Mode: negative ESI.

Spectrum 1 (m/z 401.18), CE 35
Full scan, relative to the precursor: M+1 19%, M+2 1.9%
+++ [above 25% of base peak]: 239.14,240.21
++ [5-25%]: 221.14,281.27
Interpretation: Tentative composition C19H29O9-. This spectrum alone may not be enough to confirm it. Elutes at 41.4 min.

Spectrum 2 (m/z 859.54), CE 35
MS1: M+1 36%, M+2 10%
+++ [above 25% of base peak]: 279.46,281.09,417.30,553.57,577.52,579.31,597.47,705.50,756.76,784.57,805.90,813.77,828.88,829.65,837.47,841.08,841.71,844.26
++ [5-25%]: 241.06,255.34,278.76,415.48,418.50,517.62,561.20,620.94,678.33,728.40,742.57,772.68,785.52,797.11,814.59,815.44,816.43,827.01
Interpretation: Tentative composition C45H80O13P-. This spectrum alone may not be enough to confirm it. Elutes at 45.8 min.

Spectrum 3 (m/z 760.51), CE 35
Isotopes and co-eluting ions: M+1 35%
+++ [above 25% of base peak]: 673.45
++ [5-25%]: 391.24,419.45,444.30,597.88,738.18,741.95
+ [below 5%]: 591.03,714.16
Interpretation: Tentative composition C40H75NO10P-. This spectrum alone may not be enough to confirm it. Elutes at 46.7 min.

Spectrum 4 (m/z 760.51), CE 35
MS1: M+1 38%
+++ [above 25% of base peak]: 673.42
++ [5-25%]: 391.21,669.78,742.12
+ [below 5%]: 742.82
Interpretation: Tentative composition C40H75NO10P-. This spectrum alone may not be enough to confirm it. (p = 0.65). Elutes at 46.8 min.

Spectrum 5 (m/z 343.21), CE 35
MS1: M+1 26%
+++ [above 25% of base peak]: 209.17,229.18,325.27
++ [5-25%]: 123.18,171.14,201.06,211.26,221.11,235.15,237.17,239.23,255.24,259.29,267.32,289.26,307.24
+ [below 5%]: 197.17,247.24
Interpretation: Tentative composition C18H31O6-. This spectrum alone may not be enough to confirm it. Elutes at 50.4 min.

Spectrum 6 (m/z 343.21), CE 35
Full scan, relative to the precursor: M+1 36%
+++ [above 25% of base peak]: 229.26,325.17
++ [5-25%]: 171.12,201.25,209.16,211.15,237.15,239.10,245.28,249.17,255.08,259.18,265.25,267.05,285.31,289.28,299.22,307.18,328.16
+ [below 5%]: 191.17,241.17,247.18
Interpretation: Tentative composition C18H31O6-. This spectrum alone may not be enough to confirm it. Elutes at 51.7 min.

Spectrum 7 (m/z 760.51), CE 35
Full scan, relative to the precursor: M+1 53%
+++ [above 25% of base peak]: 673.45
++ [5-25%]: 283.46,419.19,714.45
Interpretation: Tentative composition C40H75NO10P-. This spectrum alone may not be enough to confirm it. (p = 0.69). Elutes at 51.8 min.

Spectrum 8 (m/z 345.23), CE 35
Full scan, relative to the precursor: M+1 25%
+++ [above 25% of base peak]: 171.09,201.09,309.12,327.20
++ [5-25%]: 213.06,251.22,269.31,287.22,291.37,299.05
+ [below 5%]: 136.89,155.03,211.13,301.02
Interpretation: Tentative composition C18H33O6-. This spectrum alone may not be enough to confirm it. Elutes at 52.3 min.

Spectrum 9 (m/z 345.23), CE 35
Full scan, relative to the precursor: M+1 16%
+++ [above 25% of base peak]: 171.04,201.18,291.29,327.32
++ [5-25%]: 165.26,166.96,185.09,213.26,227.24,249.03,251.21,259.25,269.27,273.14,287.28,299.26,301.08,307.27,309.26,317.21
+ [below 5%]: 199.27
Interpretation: Tentative composition C18H33O6-. This spectrum alone may not be enough to confirm it. Elutes at 52.5 min.

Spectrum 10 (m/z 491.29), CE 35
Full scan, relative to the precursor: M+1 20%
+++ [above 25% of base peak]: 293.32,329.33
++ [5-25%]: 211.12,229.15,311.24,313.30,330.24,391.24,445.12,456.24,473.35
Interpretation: Tentative composition C24H43O10-. This spectrum alone may not be enough to confirm it. Elutes at 52.8 min.

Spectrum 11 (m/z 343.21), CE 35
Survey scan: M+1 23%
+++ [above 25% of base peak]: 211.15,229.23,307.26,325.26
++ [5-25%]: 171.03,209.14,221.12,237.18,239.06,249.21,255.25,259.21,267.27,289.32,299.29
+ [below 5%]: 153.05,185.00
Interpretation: Tentative composition C18H31O6-. This spectrum alone may not be enough to confirm it. Elutes at 53.3 min.

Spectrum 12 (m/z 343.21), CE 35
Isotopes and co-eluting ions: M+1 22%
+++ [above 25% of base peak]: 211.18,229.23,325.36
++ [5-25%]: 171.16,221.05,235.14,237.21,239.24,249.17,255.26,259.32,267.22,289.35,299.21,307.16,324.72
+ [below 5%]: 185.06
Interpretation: Tentative composition C18H31O6-. This spectrum alone may not be enough to confirm it. Elutes at 53.4 min.

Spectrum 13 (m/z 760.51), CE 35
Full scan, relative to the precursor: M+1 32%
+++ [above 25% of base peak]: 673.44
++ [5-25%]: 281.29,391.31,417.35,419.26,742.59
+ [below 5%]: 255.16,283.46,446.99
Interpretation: Tentative composition C40H75NO10P-. This spectrum alone may not be enough to confirm it. (p = 0.63). Elutes at 53.7 min.

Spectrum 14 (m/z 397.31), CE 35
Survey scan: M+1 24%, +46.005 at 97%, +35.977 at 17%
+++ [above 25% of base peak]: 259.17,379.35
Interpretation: Tentative composition C22H41N2O4-. This spectrum alone may not be enough to confirm it. Elutes at 55.9 min.

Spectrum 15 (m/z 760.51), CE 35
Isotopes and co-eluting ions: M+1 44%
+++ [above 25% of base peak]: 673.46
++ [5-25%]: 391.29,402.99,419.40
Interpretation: Tentative composition C40H75NO10P-. This spectrum alone may not be enough to confirm it. Elutes at 56.4 min.

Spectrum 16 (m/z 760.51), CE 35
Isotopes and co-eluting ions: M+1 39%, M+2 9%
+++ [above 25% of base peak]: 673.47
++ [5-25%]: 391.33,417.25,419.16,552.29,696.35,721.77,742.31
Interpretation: Tentative composition C40H75NO10P-. This spectrum alone may not be enough to confirm it. Elutes at 56.5 min.

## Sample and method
Listed for the study as a whole: food metagenome, blank sample
Instrument: LTQ-FT (Thermo Fisher Scientific)
Sample: food: Bread; organism: food metagenome
Title: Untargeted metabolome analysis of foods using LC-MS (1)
